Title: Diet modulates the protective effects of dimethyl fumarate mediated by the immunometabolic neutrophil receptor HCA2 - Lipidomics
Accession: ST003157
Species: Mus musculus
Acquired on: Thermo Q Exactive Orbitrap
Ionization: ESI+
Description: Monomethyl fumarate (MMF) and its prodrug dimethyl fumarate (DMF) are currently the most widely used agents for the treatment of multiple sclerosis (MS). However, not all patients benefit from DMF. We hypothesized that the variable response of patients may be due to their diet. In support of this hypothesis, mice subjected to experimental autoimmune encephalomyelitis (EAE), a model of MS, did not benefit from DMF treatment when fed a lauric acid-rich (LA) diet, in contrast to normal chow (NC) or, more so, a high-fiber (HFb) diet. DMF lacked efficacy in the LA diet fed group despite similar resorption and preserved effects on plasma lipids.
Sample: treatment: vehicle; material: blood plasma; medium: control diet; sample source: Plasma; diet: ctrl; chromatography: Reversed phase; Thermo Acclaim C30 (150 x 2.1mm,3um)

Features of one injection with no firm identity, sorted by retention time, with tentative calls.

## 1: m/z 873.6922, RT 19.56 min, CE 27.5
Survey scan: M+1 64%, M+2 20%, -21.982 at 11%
67.055 44 C5H7+
69.070 32 C5H9+
79.055 26 C6H7+
81.070 78 C6H9+
83.086 32 C6H11+
91.055 29 C7H7+
91.953 45
93.071 33 C7H9+
95.086 80 C7H11+
97.078 51
109.102 43 C8H13+
121.102 23 C9H13+
123.118 26 C9H15+
161.134 26 C12H17+
299.200 23
337.277 26 C21H37O3+
547.477 31 C35H63O4+
569.458 47
571.476 39 C37H63O4+
573.491 49
575.506 80
593.453 106 C37H62NaO4+
595.471 104
597.488 118
617.455 156 C39H62NaO4+
623.509 30 C41H67O4+
645.491 38 C41H66NaO4+
873.697 999 precursor
Call: Ion formula probably C55H94NaO6+. Confidence 0.57.

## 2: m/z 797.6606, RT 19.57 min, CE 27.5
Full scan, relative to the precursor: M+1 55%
69.070 44 C5H9+
75.074 42
81.070 67 C6H9+
83.086 45 C6H11+
91.951 202
95.086 60 C7H11+
237.222 54 C16H29O+
398.883 45
493.428 103
515.408 77
521.457 172
543.439 122
569.451 96
575.502 73
597.489 83 C37H66NaO4+
753.558 48
797.664 999 precursor
Call: Ion formula C49H90NaO6+; adduct and structure open. Likely class: Glycerolipids. This scan alone may not settle the call. Confidence 0.91.

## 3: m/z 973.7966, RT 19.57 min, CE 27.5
69.070 92 C5H9+
71.086 64 C5H11+
79.055 168 C6H7+
81.070 275 C6H9+
83.086 67 C6H11+
91.054 227 C7H7+
91.950 111
93.070 228 C7H9+
95.086 252 C7H11+
105.071 146 C8H9+
107.086 82 C8H11+
109.102 103 C8H13+
117.070 77 C9H9+
119.086 129 C9H11+
120.090 53
121.093 58
121.102 114 C9H13+
122.105 61
123.118 68 C9H15+
131.086 109 C10H11+
133.102 80 C10H13+
135.117 67 C10H15+
145.102 72 C11H13+
159.117 72 C12H15+
351.231 203
623.505 338
645.487 999
717.488 389
Call: Ion formula probably C62H105N2O6+. Another ion of the same compound would help confirm this. Confidence 0.66. The spectrum may be mixed.

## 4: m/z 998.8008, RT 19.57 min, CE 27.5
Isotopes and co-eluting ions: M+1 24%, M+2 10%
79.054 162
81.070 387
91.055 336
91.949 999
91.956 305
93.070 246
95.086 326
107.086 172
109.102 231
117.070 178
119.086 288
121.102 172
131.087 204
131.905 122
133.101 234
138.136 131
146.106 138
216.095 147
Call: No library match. No formula scored well. Fragments with one fitting formula: 131.087 C10H11+, 121.102 C9H13+, 119.086 C9H11+, 117.070 C9H9+, 109.102 C8H13+, 107.086 C8H11+, 95.086 C7H11+, 93.070 C7H9+, 91.055 C7H7+, 81.070 C6H9+, 79.054 C6H7+. Often a marker: 91.055 (benzyl or tropylium); isomers are possible.

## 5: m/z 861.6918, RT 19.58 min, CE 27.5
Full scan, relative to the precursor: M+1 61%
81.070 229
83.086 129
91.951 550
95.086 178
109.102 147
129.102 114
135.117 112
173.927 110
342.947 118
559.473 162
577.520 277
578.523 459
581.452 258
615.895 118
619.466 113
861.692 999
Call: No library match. No formula scored well. Fragments with one fitting formula: 135.117 C10H15+, 109.102 C8H13+, 95.086 C7H11+, 83.086 C6H11+, 81.070 C6H9+.

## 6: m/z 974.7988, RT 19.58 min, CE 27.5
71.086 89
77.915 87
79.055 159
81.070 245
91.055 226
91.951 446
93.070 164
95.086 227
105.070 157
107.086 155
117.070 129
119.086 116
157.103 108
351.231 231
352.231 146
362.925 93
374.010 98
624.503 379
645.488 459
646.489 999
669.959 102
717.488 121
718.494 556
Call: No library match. No formula scored well. Fragments with one fitting formula: 157.103 C12H13+, 119.086 C9H11+, 117.070 C9H9+, 107.086 C8H11+, 105.070 C8H9+, 95.086 C7H11+, 93.070 C7H9+, 91.055 C7H7+, 81.070 C6H9+, 79.055 C6H7+, 71.086 C5H11+. Often a marker: 91.055 (benzyl or tropylium); isomers are possible. The spectrum may be mixed.

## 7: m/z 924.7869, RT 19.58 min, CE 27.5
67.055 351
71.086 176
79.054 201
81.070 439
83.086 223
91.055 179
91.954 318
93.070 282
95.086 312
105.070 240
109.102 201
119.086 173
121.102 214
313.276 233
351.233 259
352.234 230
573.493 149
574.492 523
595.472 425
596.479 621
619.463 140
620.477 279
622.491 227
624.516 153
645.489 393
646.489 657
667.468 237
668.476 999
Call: Ion formula probably C59H104NO6+. What was isolated is the M+2 isotope of that ion. Confidence 0.67. The spectrum may be mixed.

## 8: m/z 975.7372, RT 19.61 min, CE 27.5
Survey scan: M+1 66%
69.070 29 C5H9+
79.055 39 C6H7+
81.070 76 C6H9+
91.055 43 C7H7+
91.951 75
93.071 54 C7H9+
95.086 85 C7H11+
105.071 28 C8H9+
107.086 52 C8H11+
109.102 44 C8H13+
117.070 23 C9H9+
119.087 26 C9H11+
121.102 46 C9H13+
131.087 26 C10H11+
133.102 32 C10H13+
337.277 29 C21H37O3+
351.232 56
623.507 32
625.523 78
645.493 85 C43H65O4+
647.504 171
649.522 32
651.535 23
669.489 119
671.505 103
673.522 63
695.501 104
975.744 999 precursor
Call: Ion formula probably C63H100NaO6+.

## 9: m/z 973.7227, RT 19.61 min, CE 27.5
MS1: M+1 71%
79.055 112 C6H7+
81.070 195 C6H9+
83.086 46 C6H11+
91.055 90 C7H7+
91.952 106
93.071 85 C7H9+
95.086 126 C7H11+
105.071 80 C8H9+
107.086 51 C8H11+
109.102 70 C8H13+
117.071 69 C9H9+
119.086 100 C9H11+
120.089 40
121.102 84 C9H13+
122.105 33
131.086 95 C10H11+
133.102 44 C10H13+
135.118 37 C10H15+
145.102 49 C11H13+
159.118 36 C12H15+
161.134 33 C12H17+
351.232 118
571.646 36
623.505 173
645.488 499
695.502 35
717.489 259 C47H66NaO4+
973.730 999 precursor
Call: Ion formula probably C63H98NaO6+.

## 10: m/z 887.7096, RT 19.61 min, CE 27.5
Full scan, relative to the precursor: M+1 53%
69.070 52 C5H9+
81.070 92 C6H9+
91.953 118
97.101 57 C7H13+
100.028 51
133.101 73 C10H13+
150.183 59
192.849 55
458.254 49
585.490 148
587.502 109
597.490 67
607.470 178
619.467 93 C39H64NaO4+
621.484 78 C39H66NaO4+
815.833 67
887.714 999 precursor
Call: Ion formula probably C56H96NaO6+.

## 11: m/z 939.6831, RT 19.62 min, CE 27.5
71.086 301 C5H11+
81.070 341 C6H9+
83.085 349 C6H11+
91.951 999
95.086 573 C7H11+
190.018 302 C12H7K+•
566.366 328 C35H50O6+•
835.615 327 C58H84KO+ (loss of CH12O5)
Call: Ion formula probably C59H96KO6+. Another ion of the same compound would help confirm this. Confidence 0.83. The spectrum may be mixed.

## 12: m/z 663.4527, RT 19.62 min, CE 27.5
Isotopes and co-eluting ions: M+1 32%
55.029 78
91.949 297
95.032 77
145.969 79
439.207 201 C26H32O4P+
495.267 999 C30H40O4P+ (loss of C12H24)
518.604 92
551.329 356 C34H48O4P+ (loss of C8H16)
607.390 132 C38H56O4P+ (loss of C4H8)
Call: Likely Tris(2,4-di-tert-butylphenyl)phosphate, CC(C)(C)c1ccc(OP(=O)(Oc2ccc(C(C)(C)C)cc2C(C)(C)C)Oc2ccc(C(C)(C)C)cc2C(C)(C)C)c(C(C)(C)C)c1 or a close isomer (C42H63O4P, [M+H]+). Likely class: Organic phosphoric acids and derivatives. Confidence 0.73.
Chance of each structure for C42H63O4P [M+H]+: Tris(2,4-di-tert-butylphenyl)phosphate, CC(C)(C)c1ccc(OP(=O)(Oc2ccc(C(C)(C)C)cc2C(C)(C)C)Oc2ccc(C(C)(C)C)cc2C(C)(C)C)c(C(C)(C)C)c1, p=47%; tris(3,5-ditert-butylphenyl) phosphate, CC(C)(C)c1cc(OP(=O)(Oc2cc(C(C)(C)C)cc(C(C)(C)C)c2)Oc2cc(C(C)(C)C)cc(C(C)(C)C)c2)cc(C(C)(C)C)c1, p=4%; not listed, p=49%

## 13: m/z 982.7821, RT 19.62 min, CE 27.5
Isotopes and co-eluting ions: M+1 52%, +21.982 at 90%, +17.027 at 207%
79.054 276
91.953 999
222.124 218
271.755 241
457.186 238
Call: Ion formula C64H104NO6+; adduct and structure open. This scan alone may not settle the call. Some main peaks are unassigned, so the spectrum may be mixed.

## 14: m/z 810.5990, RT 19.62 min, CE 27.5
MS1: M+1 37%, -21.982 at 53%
59.836 64
66.083 71
78.638 83
91.954 258
138.738 93
184.074 999 C5H15NO4P+
251.577 94
346.531 90
Call: C46H85NO8P+; most likely C46H84NO8P as [M+H]+. No structure assigned. Likely class: Glycerophospholipids. Confidence 0.87.

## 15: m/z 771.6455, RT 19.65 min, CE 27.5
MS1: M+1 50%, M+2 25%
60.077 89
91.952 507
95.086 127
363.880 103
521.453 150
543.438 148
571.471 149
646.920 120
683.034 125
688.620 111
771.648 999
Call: Ion formula probably C47H88NaO6+. This scan alone may not settle the call.
